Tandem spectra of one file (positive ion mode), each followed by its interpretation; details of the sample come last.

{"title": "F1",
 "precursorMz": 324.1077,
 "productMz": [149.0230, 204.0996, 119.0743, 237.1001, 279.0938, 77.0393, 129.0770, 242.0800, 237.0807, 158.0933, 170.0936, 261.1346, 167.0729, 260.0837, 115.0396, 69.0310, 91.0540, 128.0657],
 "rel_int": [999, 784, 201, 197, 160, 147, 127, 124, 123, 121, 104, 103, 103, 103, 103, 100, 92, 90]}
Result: Fragments with one fitting formula: 115.0396 C5H7O3+, 91.0540 C7H7+, 77.0393 C6H5+. No formula scored well. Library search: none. Retention time: 510 s.

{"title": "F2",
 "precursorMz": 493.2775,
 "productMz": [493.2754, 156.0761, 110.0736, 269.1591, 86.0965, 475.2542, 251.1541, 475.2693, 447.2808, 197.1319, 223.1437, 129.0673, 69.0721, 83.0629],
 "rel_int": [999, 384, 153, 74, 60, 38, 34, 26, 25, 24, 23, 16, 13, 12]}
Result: Best ion formula, uncertain: C23H37N6O6+. Estimated probability 0.54. Retention time: 510 s.
Peaks: 86.0965 C5H12N+; 197.1319 C15H17+; 223.1437 C12H19N2O2+; 251.1541 C17H19N2+; 475.2693 C23H35N6O5+ (H2O lost); 493.2754 C23H37N6O6+ precursor

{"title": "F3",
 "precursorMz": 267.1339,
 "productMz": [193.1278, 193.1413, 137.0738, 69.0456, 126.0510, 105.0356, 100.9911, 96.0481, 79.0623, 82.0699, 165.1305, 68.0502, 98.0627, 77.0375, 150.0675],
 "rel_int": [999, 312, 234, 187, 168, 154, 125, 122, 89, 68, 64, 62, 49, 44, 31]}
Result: Fragments with one fitting formula: 69.0456 C3H5N2+, 68.0502 C4H6N+. No formula scored well. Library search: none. Retention time: 511 s.

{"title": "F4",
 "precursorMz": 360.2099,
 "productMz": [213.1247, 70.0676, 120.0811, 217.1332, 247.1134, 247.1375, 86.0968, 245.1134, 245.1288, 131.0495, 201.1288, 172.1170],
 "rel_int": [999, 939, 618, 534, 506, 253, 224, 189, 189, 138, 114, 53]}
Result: Fragments with one fitting formula: 120.0811 C8H10N+, 86.0968 C5H12N+. Possible markers: 120.0811 (phenylalanine immonium), 86.0968 (leucine or isoleucine immonium). No formula scored well. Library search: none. Retention time: 511 s.

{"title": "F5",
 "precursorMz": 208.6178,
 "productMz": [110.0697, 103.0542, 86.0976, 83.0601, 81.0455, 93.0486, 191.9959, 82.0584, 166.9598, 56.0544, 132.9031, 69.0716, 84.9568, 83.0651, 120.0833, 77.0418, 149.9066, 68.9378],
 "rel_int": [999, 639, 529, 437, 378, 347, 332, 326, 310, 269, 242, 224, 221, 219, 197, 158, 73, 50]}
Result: No formula scored well. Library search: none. Retention time: 512 s.

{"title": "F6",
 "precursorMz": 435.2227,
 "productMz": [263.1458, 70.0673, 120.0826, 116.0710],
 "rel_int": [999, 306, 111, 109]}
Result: Best ion formula, uncertain: C21H31N4O6+. Retention time: 513 s.

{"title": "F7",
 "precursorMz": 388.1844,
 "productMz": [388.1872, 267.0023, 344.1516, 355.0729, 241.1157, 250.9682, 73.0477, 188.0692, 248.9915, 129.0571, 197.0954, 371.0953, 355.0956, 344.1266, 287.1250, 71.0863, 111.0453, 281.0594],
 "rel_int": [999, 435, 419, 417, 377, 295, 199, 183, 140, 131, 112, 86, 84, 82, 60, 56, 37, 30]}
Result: Ion formula C18H27N3NaO5+; adduct and structure open. Another ion of the same compound would help confirm this. Much of the strong signal is not assigned to this ion. Retention time: 514 s.

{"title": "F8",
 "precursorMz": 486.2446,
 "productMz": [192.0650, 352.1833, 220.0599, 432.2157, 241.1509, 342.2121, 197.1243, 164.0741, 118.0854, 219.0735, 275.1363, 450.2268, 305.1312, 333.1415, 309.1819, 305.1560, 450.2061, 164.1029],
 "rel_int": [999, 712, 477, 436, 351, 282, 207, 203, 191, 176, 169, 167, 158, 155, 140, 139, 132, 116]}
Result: Neutral losses: 3 H2O to 432.2157. No formula scored well. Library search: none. Retention time: 515 s.

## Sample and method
Source given for the study: vinegar
Acquired on: Agilent 5977B,  TripleTOF5600
Material: commercial vinegar
Dataset: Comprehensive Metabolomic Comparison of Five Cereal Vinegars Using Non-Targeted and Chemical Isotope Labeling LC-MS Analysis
